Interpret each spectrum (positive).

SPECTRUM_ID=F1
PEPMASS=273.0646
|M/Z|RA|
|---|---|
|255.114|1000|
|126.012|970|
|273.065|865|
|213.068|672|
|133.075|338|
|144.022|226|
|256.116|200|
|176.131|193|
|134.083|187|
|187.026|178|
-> Mass differences fit C5H7NO3 to 144.022. Small ions: 133.075 C8H9N2+. Formula: undetermined. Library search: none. It comes off at 2.1 min.

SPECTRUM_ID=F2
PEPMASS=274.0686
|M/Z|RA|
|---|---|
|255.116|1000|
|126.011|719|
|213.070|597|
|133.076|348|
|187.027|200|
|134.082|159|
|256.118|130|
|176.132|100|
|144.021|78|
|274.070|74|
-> Ion formula probably C12H13NNaO5+. Another ion of the same compound would help confirm this. Some main peaks are unassigned, so the spectrum may be mixed. It comes off at 2.1 min.

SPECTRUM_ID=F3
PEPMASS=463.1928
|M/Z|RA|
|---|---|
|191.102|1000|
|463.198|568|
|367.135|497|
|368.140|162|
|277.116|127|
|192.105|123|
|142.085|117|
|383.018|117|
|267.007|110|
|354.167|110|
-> Formula: undetermined. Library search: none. It comes off at 2.2 min.

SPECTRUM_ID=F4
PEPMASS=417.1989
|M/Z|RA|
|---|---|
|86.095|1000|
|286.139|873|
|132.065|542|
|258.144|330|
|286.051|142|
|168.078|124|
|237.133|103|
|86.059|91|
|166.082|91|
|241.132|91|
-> Likely formula C17H28N4O8 ([M+H]+, ion C17H29N4O8+). Likely class: Carboxylic acids and derivatives. Estimated probability 0.94. It comes off at 2.3 min.
Candidates for C17H28N4O8 [M+H]+, with the chance of each: CCC(C)C(NC(=O)C(CC(=O)O)NC(=O)CN)C(=O)N1CC(O)CC1C(=O)O (in silico) (7%); CC(C)CC(NC(=O)CNC(=O)C(N)CC(=O)O)C(=O)N1CC(O)CC1C(=O)O (in silico) (7%); CCC(C)C(NC(=O)CNC(=O)C(N)CC(=O)O)C(=O)N1CC(O)CC1C(=O)O (in silico) (4%); other (82%)
Annotated peaks: 86.059 = C4H8NO+; 132.065 = C5H10NO3+; 166.082 = C4H12N3O4+; 168.078 = C9H12O3+•; 237.133 = C11H17N4O2+; 241.132 = C15H17N2O+; 258.144 = C11H20N3O4+; 286.139 = C12H20N3O5+

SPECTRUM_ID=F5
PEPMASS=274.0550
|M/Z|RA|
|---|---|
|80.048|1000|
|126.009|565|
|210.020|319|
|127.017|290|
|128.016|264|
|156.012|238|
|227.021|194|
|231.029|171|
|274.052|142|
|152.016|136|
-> Formula: undetermined. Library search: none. It comes off at 2.3 min.

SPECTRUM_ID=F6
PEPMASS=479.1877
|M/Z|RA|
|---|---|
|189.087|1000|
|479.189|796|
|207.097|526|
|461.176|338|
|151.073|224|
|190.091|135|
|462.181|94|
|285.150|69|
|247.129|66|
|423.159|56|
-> Likely formula C20H26N6O8 ([M+H]+, ion C20H27N6O8+). Estimated probability 0.70. It comes off at 2.4 min.
Annotated peaks: 189.087 = C8H9N6+; 423.159 = C17H23N6O7+ (loss of C3H4O); 461.176 = C20H25N6O7+ (loss of H2O); 479.189 = C20H27N6O8+ (precursor)

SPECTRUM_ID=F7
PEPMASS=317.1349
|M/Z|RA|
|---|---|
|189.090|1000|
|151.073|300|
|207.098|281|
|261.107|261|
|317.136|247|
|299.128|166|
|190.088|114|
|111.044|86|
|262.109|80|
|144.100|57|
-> Ion formula probably C16H22NaO5+. Another ion of the same compound would help confirm this. Estimated probability 0.57. It comes off at 2.5 min.
Annotated peaks: 111.044 = C6H7O2+; 151.073 = C7H12NaO2+; 189.090 = C12H13O2+; 207.098 = C10H16NaO3+; 317.136 = C16H22NaO5+ (precursor)

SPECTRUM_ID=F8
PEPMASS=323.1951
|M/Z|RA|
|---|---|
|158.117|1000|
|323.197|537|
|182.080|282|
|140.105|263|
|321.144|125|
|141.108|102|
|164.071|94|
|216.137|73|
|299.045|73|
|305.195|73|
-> Small ions: 158.117 C8H16NO2+. Formula candidates: C17H27N2O4+ (score 0.42, explains 35%). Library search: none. It comes off at 2.5 min.

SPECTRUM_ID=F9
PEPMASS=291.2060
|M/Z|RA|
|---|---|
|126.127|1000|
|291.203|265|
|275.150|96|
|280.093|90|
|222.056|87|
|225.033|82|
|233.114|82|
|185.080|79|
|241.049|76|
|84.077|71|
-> Likely formula C17H26N2O2 ([M+H]+, ion C17H27N2O2+). Estimated probability 0.77. It comes off at 2.6 min.
Candidates for C17H26N2O2 [M+H]+, with the chance of each: 3-Hydroxy Ropivacaine, CCCN1CCCCC1C(=O)Nc1c(C)ccc(O)c1C (11%); Cc1cccc(CO)c1NC(=O)C1CCCCN1C(C)C (in silico) (3%); Cc1cc(O)cc(C)c1NC(=O)C1CCCCN1C(C)C (in silico) (3%); other (83%)
Annotated peaks: 126.127 = C8H16N+; 291.203 = C17H27N2O2+ (precursor)

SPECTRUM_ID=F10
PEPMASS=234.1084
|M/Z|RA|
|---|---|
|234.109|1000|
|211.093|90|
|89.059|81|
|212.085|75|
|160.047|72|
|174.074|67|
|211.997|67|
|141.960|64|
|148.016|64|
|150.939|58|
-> Ion formula probably C11H17NNaO3+. Another ion of the same compound would help confirm this. It comes off at 2.9 min.

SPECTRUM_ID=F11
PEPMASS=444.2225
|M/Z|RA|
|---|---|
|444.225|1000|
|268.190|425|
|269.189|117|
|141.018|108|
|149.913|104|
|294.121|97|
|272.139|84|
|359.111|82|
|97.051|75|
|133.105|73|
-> Mass differences fit C6H8O6 to 268.190. Small ions: 141.018 C6H5O4+. Formula: undetermined. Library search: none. It comes off at 3.0 min.

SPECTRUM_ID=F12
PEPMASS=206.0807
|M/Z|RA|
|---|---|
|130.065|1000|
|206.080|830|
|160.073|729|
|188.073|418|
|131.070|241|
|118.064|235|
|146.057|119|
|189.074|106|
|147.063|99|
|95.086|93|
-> Composition C11H12NO3+; not identified further. This scan alone may not settle the call. It comes off at 3.0 min.

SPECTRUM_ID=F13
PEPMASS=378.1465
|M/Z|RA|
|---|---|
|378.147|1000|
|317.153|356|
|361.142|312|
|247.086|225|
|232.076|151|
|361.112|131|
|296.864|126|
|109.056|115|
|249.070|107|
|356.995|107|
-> Formula: undetermined. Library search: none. It comes off at 3.1 min.

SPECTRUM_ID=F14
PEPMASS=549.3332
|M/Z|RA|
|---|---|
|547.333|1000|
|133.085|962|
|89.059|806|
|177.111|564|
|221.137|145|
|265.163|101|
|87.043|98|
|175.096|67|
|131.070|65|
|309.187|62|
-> Small ions: 89.059 C4H9O2+, 87.043 C4H7O2+. Often a marker: 89.059 (polyethylene glycol unit); isomers are possible. Formula: undetermined. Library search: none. It comes off at 3.1 min.

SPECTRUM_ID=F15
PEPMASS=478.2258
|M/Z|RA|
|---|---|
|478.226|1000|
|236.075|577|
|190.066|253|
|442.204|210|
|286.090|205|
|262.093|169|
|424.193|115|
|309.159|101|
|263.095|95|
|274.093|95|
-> Mass differences fit 2 H2O to 442.204, 3 H2O to 424.193. Formula: undetermined. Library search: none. It comes off at 3.2 min.

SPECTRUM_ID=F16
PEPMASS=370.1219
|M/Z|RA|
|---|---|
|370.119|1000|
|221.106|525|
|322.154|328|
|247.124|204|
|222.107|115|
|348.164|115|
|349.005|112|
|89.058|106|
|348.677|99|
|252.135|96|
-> Composition C19H20N3O3S+; not identified further. This scan alone may not settle the call. It comes off at 3.2 min.

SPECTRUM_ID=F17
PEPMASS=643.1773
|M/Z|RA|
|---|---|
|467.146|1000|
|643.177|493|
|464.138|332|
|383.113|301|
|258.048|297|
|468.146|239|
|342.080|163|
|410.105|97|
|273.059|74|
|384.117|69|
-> Tentatively Cc1nnc(C(=O)NC(C)(C)c2nc(C(=O)NCc3ccc(F)cc3)c(OC3OC(C(=O)O)C(O)C(O)C3O)c(=O)n2C)o1 or a related isomer (C26H29FN6O11, [M+Na]+). Estimated probability 0.54. It comes off at 3.3 min.
Candidates for C26H29FN6O11 [M+Na]+, with the chance of each: Cc1nnc(C(=O)NC(C)(C)c2nc(C(=O)NCc3ccc(F)cc3)c(OC3OC(C(=O)O)C(O)C(O)C3O)c(=O)n2C)o1 (54%); other (46%)

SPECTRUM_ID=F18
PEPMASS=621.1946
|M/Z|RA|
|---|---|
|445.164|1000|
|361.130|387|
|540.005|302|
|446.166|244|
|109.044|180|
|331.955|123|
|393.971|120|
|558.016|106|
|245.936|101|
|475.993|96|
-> Tentatively Cc1nnc(C(=O)NC(C)(C)c2nc(C(=O)NCc3ccc(F)cc3)c(OC3OC(C(=O)O)C(O)C(O)C3O)c(=O)n2C)o1 or a related isomer (C26H29FN6O11, [M+H]+). Another ion of the same compound would help confirm this. Estimated probability 0.54. It comes off at 3.3 min.
Annotated peaks: 109.044 = C7H6F+

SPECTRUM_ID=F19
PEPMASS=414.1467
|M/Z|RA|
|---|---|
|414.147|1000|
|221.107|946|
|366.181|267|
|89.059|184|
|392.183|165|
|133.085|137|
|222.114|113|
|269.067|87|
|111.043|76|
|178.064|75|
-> Likely formula C21H23N3O4S ([M+H]+, ion C21H24N3O4S+). It comes off at 3.4 min.

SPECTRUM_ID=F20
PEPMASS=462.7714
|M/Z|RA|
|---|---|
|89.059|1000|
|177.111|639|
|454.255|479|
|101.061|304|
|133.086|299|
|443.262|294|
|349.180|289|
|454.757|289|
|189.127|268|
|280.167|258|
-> Small ions: 133.086 C6H13O3+, 89.059 C4H9O2+. Often a marker: 133.086 (polyethylene glycol unit), 89.059 (polyethylene glycol unit); isomers are possible. Formula: undetermined. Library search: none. It comes off at 3.4 min.

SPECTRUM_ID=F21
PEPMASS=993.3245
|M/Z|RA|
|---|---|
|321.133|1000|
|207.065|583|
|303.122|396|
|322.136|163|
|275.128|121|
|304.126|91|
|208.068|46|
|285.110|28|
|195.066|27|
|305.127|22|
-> Tentatively mycophenolic acid acyl glucuronide, COc1c(C)c2c(c(O)c1CC=C(C)CCC(=O)OC1OC(C(=O)O)C(O)C(O)C1O)C(=O)OC2 or a related isomer (C23H28O12, [2M+H]+). Another ion of the same compound would help confirm this. Estimated probability 0.56. It comes off at 3.6 min.
Annotated peaks: 207.065 = C11H11O4+; 275.128 = C16H19O4+; 303.122 = C17H19O5+; 321.133 = C17H21O6+

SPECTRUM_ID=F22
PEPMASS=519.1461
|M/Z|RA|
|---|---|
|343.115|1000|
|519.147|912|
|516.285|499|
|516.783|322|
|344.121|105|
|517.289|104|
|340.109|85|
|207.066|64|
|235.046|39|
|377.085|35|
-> Likely formula C23H28O12 ([M+Na]+, ion C23H28NaO12+). It comes off at 3.6 min.

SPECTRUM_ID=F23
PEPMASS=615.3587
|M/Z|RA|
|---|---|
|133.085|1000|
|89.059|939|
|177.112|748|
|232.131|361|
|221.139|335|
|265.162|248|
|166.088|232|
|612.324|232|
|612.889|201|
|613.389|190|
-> Ion formula probably C28H55O14+. Another ion of the same compound would help confirm this. It comes off at 3.8 min.

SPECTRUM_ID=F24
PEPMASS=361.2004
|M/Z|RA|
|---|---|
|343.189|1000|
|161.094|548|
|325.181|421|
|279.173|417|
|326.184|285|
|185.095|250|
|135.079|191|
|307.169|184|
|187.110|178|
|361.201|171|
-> Likely formula C21H28O5 ([M+H]+, ion C21H29O5+). Estimated probability 0.73. It comes off at 4.1 min.
Candidates, with the chance of each: Aldosterone, CC12CCC(=O)C=C1CCC1C2C(O)CC2(C=O)C(C(=O)CO)CCC12 as [M+H]+ (10%); CC1CC2C(C(O)CC3(C)C2CCC3(O)C(=O)O)C2(C)C=CC(=O)C=C12 as [M+H]+ (4%); CC12C=CC(=O)CC1CCC1C2C(O)CC2(C)C1CC(O)C2(O)C(=O)CO as [M+H-H2O]+ (3%); other (83%)
Annotated peaks: 135.079 = C9H11O+; 185.095 = C13H13O+; 187.110 = C13H15O+; 279.173 = C20H23O+ (loss of CH6O4); 307.169 = C21H23O2+ (loss of 3 H2O); 343.189 = C21H27O4+ (loss of H2O); 361.201 = C21H29O5+ (precursor)

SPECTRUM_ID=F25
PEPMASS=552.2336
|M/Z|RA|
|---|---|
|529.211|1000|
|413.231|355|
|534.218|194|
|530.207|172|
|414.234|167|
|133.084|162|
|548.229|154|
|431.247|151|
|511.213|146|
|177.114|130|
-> Formula: undetermined. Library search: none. It comes off at 4.6 min.

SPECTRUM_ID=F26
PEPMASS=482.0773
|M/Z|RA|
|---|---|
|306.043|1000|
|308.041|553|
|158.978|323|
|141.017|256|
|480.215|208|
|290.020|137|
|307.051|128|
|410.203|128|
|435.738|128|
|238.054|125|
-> Formula: undetermined. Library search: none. It comes off at 4.9 min.

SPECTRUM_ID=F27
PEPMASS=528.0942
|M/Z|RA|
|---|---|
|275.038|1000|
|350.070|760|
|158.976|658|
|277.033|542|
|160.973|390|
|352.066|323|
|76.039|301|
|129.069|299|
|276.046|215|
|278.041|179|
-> Small ions: 129.069 C10H9+, 76.039 C2H6NO2+. Formula: undetermined. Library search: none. It comes off at 5.0 min.

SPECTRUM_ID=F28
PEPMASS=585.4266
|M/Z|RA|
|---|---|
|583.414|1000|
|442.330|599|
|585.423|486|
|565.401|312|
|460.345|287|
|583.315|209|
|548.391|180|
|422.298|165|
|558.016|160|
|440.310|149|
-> Formula: undetermined. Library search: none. It comes off at 6.0 min.

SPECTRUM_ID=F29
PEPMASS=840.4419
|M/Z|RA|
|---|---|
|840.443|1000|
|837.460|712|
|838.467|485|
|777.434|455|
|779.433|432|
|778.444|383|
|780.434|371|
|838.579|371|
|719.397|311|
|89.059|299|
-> Ion formula probably C41H68NaO16+. What was isolated is the M+1 isotope of that ion. It comes off at 6.8 min.

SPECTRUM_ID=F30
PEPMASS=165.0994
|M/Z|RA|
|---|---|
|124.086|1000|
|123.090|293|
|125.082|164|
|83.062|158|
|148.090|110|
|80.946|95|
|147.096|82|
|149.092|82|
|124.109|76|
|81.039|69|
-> Mass differences fit C2H2O to 123.090. Small ions: 125.082 C5H9N4+, 124.086 C6H10N3+. Formula: undetermined. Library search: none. It comes off at 10.1 min.

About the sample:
Organism: Homo sapiens
Mass spectrometer: maXis impact HD
Preparation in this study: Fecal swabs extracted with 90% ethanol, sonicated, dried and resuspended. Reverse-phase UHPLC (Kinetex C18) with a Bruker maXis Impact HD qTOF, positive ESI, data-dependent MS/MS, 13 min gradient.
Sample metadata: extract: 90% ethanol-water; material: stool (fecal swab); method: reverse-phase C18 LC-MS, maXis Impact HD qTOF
Dataset: American Gut Phase 1 - Metabolomics
Tags: human, stool, fecal, metabolome
